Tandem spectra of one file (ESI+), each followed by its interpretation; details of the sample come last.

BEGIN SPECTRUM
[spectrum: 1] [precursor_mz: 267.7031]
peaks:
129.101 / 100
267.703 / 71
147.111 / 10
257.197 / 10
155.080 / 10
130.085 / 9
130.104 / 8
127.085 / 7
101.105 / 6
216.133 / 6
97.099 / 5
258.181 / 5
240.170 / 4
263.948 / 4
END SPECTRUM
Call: Not annotated. Eluted at 329 s.

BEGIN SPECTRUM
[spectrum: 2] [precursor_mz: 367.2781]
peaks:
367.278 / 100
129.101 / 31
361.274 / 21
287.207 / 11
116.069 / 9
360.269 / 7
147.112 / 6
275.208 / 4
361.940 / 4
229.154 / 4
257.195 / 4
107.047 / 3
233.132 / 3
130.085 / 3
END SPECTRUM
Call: Fragments with one fitting formula: 116.069 C5H10NO2+. Eluted at 367 s.

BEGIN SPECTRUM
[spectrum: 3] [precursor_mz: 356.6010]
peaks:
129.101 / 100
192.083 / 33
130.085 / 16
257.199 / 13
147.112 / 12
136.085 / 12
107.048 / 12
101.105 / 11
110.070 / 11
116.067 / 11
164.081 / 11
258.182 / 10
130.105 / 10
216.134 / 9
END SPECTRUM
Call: Fragments with one fitting formula: 101.105 C5H13N2+. Eluted at 378 s.

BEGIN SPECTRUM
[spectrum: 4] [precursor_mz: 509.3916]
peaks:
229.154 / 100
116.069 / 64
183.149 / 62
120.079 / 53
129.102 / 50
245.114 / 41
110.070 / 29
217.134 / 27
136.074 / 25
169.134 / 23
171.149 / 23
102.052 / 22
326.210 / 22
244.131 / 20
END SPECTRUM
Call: Fragments with one fitting formula: 169.134 C9H17N2O+, 116.069 C5H10NO2+. Eluted at 383 s.

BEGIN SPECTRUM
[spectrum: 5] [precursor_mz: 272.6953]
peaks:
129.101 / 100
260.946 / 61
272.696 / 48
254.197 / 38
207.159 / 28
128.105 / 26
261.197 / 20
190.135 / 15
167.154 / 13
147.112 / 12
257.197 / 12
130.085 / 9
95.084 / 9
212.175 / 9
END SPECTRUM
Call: Unknown. Eluted at 291 s.

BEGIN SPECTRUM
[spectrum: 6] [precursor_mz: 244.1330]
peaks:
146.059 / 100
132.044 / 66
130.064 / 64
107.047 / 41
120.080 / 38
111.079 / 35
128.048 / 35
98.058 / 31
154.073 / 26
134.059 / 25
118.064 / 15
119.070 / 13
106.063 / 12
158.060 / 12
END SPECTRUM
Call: Tentative composition C15H18NO2+. Eluted at 378 s.
Annotated peaks: 158.060 = C10H8NO+ (loss of C5H10O); 146.059 = C9H8NO+ (loss of C6H10O); 134.059 = C8H8NO+; 132.044 = C8H6NO+; 130.064 = C9H8N+; 128.048 = C9H6N+; 120.080 = C8H10N+; 118.064 = C8H8N+; 111.079 = C7H11O+; 107.047 = C7H7O+; 106.063 = C7H8N+; 98.058 = C5H8NO+

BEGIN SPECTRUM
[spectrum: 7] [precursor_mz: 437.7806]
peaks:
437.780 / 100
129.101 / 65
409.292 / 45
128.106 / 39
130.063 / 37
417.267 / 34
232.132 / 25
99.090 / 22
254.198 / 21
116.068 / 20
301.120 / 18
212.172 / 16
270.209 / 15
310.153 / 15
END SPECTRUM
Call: Fragments with one fitting formula: 116.068 C5H10NO2+, 99.090 C5H11N2+. Eluted at 407 s.

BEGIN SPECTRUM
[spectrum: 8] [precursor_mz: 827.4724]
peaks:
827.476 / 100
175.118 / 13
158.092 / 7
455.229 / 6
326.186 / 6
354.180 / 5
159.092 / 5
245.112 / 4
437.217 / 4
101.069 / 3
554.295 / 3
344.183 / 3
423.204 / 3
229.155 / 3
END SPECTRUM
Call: Fragments with one fitting formula: 101.069 C4H9N2O+. Eluted at 409 s.

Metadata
Source: Xenorhabdus
Instrument: impact
Preparation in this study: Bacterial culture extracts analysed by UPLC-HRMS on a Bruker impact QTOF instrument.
Project: Xenorhabdus Photorhabdus GoetheUni
